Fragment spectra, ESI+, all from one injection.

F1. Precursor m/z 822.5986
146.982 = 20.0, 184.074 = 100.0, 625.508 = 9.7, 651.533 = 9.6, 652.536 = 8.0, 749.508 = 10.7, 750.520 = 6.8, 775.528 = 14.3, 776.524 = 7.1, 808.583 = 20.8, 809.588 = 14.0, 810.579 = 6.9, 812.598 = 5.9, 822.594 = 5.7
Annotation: Best ion formula, uncertain: C47H85NO8P+. RT 468 s.
Peak assignments: m/z 749.508 C43H74O8P+ (C4H11N lost); m/z 808.583 C46H83NO8P+ (CH2 lost)

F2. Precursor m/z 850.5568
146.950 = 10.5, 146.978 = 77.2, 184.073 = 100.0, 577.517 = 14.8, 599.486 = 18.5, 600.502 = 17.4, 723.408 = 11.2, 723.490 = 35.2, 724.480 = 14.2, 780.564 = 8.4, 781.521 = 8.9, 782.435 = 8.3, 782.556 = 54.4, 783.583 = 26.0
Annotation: A weak lead: PS 41:6, C47H80NO10P, [M+H]+. RT 471 s.

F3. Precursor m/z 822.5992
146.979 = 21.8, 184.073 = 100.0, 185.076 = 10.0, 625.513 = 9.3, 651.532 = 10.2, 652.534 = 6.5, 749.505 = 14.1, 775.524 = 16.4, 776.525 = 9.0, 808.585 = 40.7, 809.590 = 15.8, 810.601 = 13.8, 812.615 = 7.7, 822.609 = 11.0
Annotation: Ion C47H85NO8P+, likely [M+H]+ of C47H84NO8P; structure open. Class: Glycerophospholipids. RT 485 s.
Peak assignments: m/z 184.073 C5H15NO4P+; m/z 749.505 C43H74O8P+ (C4H11N lost); m/z 808.585 C46H83NO8P+ (CH2 lost); m/z 822.609 C47H85NO8P+ (precursor)

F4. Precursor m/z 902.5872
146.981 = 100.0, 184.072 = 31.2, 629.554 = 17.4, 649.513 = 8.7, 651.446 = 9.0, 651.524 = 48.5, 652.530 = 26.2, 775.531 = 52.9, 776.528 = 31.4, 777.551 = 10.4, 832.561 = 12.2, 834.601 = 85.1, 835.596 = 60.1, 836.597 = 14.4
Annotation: Best ion formula, uncertain: C49H86NNaO10P+. Another ion of the same compound would help confirm this. RT 498 s.
Peak assignments: m/z 146.981 C2H5NaO4P+; m/z 629.554 C41H73O4+

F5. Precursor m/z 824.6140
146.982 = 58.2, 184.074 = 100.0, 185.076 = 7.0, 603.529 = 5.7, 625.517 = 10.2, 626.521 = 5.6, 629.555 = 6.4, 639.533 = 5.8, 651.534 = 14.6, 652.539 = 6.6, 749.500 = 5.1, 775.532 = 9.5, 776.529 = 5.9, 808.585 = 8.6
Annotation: Ion C47H87NO8P+, likely [M+H]+ of C47H86NO8P; structure open. Class: Glycerophospholipids. RT 503 s.
Peak assignments: m/z 184.074 C5H15NO4P+; m/z 629.555 C41H73O4+ (C6H14NO4P lost); m/z 651.534 C36H76O7P+ (C11H11NO lost); m/z 808.585 C46H83NO8P+ (CH4 lost)

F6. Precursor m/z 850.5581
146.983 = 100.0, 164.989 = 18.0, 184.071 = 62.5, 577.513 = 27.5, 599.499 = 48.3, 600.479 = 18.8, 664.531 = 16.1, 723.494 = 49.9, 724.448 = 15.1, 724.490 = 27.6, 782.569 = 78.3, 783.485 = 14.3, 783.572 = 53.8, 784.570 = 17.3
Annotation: Best ion formula, uncertain: C45H82NNaO10P+. Another ion of the same compound would help confirm this. RT 508 s.
Peak assignments: m/z 724.448 C37H68NNaO9P+ (C8H14O lost)

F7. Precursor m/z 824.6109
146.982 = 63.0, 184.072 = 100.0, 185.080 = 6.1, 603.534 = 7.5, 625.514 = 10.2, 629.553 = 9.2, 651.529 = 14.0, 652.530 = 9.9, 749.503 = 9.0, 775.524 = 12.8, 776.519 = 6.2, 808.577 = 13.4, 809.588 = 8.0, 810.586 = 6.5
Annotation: Best ion formula, uncertain: C47H87NO8P+. RT 508 s.
Peak assignments: m/z 184.072 C5H15NO4P+; m/z 185.080 C9H13O4+; m/z 603.534 C39H71O4+; m/z 629.553 C41H73O4+ (C6H14NO4P lost); m/z 651.529 C36H76O7P+ (C11H11NO lost); m/z 652.530 C35H75NO7P+ (C12H12O lost)

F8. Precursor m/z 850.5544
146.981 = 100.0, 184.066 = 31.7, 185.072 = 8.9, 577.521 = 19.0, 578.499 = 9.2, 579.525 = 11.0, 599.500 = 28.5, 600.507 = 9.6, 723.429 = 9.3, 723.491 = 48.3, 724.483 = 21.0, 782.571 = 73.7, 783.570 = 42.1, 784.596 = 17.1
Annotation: Best ion formula, uncertain: C45H82NNaO10P+. Another ion of the same compound would help confirm this. RT 509 s.
Peak assignments: m/z 146.981 C2H5NaO4P+

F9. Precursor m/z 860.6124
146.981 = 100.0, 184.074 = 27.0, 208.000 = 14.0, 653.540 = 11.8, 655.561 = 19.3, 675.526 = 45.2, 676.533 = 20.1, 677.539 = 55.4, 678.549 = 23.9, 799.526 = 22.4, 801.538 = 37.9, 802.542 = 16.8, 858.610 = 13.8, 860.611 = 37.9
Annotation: Best ion formula, uncertain: C50H87NO8P+. Class: Glycerophospholipids. RT 516 s.
Peak assignments: m/z 184.074 C5H15NO4P+; m/z 208.000 C5H7NO6P+; m/z 675.526 C38H76O7P+ (C12H11NO lost); m/z 801.538 C47H78O8P+ (C3H9N lost); m/z 860.611 C50H87NO8P+ (precursor)

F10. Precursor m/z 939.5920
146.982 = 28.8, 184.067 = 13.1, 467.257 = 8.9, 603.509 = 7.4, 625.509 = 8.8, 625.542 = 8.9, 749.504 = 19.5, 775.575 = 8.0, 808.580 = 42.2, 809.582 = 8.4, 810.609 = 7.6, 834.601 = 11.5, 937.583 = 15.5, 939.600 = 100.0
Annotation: Best ion formula, uncertain: C51H88O13P+. This scan alone may not settle the call. RT 519 s.

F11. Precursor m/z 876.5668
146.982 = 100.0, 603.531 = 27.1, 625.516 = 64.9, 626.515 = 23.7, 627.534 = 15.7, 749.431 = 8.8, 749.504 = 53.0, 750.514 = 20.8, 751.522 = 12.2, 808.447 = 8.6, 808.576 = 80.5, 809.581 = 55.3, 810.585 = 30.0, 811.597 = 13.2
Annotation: Best ion formula, uncertain: C47H84NNaO10P+. Another ion of the same compound would help confirm this. RT 520 s.

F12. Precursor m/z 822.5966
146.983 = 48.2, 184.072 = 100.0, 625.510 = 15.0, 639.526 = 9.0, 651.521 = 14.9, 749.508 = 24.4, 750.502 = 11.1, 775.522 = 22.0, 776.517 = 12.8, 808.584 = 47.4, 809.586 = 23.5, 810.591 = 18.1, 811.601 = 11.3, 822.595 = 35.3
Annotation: Best ion formula, uncertain: C47H85NO8P+. RT 521 s.
Peak assignments: m/z 146.983 C4H4O4P+; m/z 184.072 C5H15NO4P+; m/z 749.508 C43H74O8P+ (C4H11N lost); m/z 750.502 C42H73NO8P+ (C5H12 lost); m/z 808.584 C46H83NO8P+ (CH2 lost); m/z 822.595 C47H85NO8P+ (precursor)

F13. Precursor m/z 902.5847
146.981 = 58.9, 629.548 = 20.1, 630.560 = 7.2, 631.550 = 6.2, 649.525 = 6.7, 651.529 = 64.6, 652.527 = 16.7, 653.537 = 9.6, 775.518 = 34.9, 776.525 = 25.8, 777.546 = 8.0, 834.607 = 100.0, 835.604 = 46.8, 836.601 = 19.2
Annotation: Best ion formula, uncertain: C49H86NNaO10P+. Another ion of the same compound would help confirm this. RT 529 s.
Peak assignments: m/z 146.981 C2H5NaO4P+

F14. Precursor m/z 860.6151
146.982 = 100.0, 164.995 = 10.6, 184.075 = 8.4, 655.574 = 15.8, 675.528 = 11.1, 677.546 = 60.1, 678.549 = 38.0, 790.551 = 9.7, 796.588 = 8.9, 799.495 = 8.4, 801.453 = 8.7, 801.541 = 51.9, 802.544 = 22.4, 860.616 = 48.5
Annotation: Best ion formula, uncertain: C50H87NO8P+. Class: Glycerophospholipids. RT 549 s.
Peak assignments: m/z 164.995 C4H6O5P+; m/z 675.528 C38H76O7P+ (C12H11NO lost); m/z 790.551 C49H77NO5P+ (CH10O3 lost); m/z 796.588 C45H83NO8P+ (C5H4 lost); m/z 801.541 C47H78O8P+ (C3H9N lost); m/z 860.616 C50H87NO8P+ (precursor)

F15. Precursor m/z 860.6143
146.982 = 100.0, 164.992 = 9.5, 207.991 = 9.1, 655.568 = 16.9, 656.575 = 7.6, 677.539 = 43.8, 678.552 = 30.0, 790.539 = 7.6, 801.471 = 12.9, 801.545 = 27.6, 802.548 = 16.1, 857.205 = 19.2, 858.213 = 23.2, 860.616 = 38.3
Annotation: Best ion formula, uncertain: C50H87NO8P+. RT 560 s.

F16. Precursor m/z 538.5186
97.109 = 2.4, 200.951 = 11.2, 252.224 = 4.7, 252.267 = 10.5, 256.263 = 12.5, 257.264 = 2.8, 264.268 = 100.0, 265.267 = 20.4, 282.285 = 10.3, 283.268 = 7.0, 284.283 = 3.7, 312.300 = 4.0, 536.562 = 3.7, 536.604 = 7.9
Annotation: Likely the lipid Cer 34:1;O2 (C34H67NO3, [M+H]+). This scan alone may not settle the call. RT 565 s.
Peak assignments: m/z 252.267 C17H34N+; m/z 256.263 C16H34NO+; m/z 264.268 C18H34N+

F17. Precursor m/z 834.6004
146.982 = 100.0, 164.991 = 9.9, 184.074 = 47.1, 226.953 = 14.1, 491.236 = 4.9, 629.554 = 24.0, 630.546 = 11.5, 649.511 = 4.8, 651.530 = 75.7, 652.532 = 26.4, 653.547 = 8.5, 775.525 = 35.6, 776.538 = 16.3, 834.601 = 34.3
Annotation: Best ion formula, uncertain: C46H86NNaO8P+. Class: Glycerophospholipids. RT 575 s.
Peak assignments: m/z 146.982 C2H5NaO4P+; m/z 775.525 C43H77NaO8P+ (C3H9N lost); m/z 834.601 C46H86NNaO8P+ (precursor)

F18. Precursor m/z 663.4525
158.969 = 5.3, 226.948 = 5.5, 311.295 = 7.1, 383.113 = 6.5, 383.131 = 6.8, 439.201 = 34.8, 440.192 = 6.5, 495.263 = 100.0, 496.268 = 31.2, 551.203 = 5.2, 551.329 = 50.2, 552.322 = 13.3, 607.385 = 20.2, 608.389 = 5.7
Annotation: Likely Tris(2,4-di-tert-butylphenyl)phosphate, CC(C)(C)c1ccc(OP(=O)(Oc2ccc(C(C)(C)C)cc2C(C)(C)C)Oc2ccc(C(C)(C)C)cc2C(C)(C)C)c(C(C)(C)C)c1 (C42H63O4P, [M+H]+). Class: Organic phosphoric acids and derivatives. RT 591 s.
Peak assignments: m/z 439.201 C26H32O4P+; m/z 495.263 C30H40O4P+ (C12H24 lost); m/z 551.329 C34H48O4P+ (C8H16 lost); m/z 607.385 C38H56O4P+ (C4H8 lost)
Possible structures for C42H63O4P [M+H]+ (probability): Tris(2,4-di-tert-butylphenyl)phosphate, CC(C)(C)c1ccc(OP(=O)(Oc2ccc(C(C)(C)C)cc2C(C)(C)C)Oc2ccc(C(C)(C)C)cc2C(C)(C)C)c(C(C)(C)C)c1 (80%); not listed (20%)

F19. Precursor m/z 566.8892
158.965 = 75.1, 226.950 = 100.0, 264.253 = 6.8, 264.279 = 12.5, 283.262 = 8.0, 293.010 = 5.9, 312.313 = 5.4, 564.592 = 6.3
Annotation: Reads as salt cluster ion (C8O8F12Na5+). RT 593 s.

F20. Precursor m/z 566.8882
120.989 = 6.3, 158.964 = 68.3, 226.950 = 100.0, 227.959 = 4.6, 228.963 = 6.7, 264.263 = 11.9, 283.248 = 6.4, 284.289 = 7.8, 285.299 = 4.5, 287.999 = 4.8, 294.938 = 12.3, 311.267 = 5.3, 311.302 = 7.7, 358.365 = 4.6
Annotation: Likely inorganic or metal-containing ion. This scan alone may not settle the call. RT 602 s.

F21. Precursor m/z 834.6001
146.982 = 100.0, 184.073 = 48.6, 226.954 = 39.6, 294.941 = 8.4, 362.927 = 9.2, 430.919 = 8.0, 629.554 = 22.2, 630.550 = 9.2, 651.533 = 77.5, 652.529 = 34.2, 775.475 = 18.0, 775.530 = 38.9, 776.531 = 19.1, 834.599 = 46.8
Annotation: Best ion formula, uncertain: C48H85NO8P+. This scan alone may not settle the call. RT 608 s.
Peak assignments: m/z 184.073 C5H15NO4P+; m/z 629.554 C41H73O4+; m/z 775.530 C45H76O8P+ (C3H9N lost)

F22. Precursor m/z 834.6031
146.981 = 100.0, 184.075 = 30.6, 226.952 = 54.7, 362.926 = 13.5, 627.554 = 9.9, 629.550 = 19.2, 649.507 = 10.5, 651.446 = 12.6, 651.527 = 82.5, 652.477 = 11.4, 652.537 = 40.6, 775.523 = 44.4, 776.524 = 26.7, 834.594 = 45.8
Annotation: Best ion formula, uncertain: C48H85NO8P+. Class: Glycerophospholipids. This scan alone may not settle the call. RT 640 s.
Peak assignments: m/z 184.075 C12H10NO+; m/z 629.550 C41H73O4+; m/z 775.523 C45H76O8P+ (C3H9N lost); m/z 776.524 C44H75NO8P+ (C4H10 lost); m/z 834.594 C48H85NO8P+ (precursor)

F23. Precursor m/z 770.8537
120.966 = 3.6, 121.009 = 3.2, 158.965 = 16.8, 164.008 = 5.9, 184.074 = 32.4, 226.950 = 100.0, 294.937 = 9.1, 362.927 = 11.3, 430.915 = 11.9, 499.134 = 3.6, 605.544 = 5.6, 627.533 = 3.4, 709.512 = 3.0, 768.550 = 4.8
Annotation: Reads as salt cluster ion (C11H7O18F6Na10+). This scan alone may not settle the call. RT 641 s.

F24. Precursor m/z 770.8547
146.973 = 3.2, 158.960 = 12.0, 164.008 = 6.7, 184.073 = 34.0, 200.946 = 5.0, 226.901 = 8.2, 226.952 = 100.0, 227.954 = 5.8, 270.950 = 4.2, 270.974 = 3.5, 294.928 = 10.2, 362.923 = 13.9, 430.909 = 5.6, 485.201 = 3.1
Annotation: Reads as salt cluster ion (C11H7O18F6Na10+). RT 644 s.

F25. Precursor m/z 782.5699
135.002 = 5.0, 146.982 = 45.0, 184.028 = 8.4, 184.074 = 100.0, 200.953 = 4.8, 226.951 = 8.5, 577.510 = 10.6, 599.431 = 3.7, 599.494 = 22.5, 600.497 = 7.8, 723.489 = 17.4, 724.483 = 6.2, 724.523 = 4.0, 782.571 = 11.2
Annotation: Best ion formula, uncertain: C42H82NNaO8P+. RT 645 s.
Peak assignments: m/z 146.982 C2H5NaO4P+; m/z 723.489 C39H73NaO8P+ (C3H9N lost); m/z 724.483 C38H72NNaO8P+ (C4H10 lost); m/z 782.571 C42H82NNaO8P+ (precursor)

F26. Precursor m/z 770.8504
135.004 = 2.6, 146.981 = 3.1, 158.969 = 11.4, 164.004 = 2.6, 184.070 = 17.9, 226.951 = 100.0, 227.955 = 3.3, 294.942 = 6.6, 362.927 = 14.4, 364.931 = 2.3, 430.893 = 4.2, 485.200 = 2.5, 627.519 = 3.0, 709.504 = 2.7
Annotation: Reads as salt cluster ion (C11H7O18F6Na10+). RT 649 s.

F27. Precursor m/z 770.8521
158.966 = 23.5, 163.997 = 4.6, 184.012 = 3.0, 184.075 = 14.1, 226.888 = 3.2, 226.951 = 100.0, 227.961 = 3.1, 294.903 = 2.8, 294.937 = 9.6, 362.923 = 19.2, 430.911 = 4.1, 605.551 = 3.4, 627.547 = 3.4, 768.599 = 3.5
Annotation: Reads as salt cluster ion (C11H7O18F6Na10+). RT 651 s.

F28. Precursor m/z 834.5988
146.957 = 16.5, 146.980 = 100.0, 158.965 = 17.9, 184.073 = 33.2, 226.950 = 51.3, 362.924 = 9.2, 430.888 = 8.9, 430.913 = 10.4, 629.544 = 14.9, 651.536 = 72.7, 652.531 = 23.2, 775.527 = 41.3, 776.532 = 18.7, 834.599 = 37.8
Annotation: Best ion formula, uncertain: C48H85NO8P+. Class: Glycerophospholipids. This scan alone may not settle the call. RT 672 s.
Peak assignments: m/z 184.073 C5H15NO4P+; m/z 775.527 C45H76O8P+ (C3H9N lost); m/z 834.599 C48H85NO8P+ (precursor)

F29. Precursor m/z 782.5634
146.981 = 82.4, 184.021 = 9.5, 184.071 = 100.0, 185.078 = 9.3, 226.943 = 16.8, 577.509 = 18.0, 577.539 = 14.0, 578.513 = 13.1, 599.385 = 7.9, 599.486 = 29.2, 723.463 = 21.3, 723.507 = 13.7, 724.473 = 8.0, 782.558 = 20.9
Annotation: Best ion formula, uncertain: C44H81NO8P+. RT 678 s.

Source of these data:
Source given for the study: animalia
Mass spectrometer: maXis
Preparation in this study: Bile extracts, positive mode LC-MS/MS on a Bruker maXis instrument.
Method: positive mode LC-MS/MS, maXis
Material: bile
Title: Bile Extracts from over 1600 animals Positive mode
